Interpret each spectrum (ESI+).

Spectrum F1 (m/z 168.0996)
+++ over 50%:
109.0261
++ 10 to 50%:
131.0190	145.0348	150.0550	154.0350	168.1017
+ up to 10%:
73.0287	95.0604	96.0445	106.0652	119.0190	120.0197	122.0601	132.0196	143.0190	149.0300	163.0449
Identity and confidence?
Ion formula probably C9H14NO2+. Much of the strong signal is not assigned to this ion. tR 0.3 min.

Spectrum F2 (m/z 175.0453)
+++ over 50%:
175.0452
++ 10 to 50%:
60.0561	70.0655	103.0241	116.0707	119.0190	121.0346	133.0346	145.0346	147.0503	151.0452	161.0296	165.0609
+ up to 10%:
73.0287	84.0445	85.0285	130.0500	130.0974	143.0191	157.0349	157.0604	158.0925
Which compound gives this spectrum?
Precursor loses CO to 147.0503, CH2O to 145.0346, CH4O to 143.0191, C2H2O to 133.0346. tR 0.3 min.

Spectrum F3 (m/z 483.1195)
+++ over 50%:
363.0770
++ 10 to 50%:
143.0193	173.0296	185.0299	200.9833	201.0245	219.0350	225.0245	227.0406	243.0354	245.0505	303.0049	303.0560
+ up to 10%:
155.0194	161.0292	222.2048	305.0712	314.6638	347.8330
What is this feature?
Precursor loses C6H12O6 to 303.0560. Ranked ion formulas (unconfirmed): C22H24N2NaO7S+ 0.34. tR 0.4 min.

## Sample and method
Species: Homo sapiens
Instrument: Q Exactive
Preparation in this study: Dry swabs extracted with ethanol-water or methanol-water, with sulfa drug internal standards; reverse-phase C18 LC-MS on Q Exactive, positive electrospray.
Clinical group: Staphylococcus aureus device infection
Extract: ethanol-water (9:1)
Material: feces swab
Time: day 23
Treatment: bacteriophage therapy with antibiotics
Method: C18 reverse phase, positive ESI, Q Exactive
Project: Bacteriophage
Keywords: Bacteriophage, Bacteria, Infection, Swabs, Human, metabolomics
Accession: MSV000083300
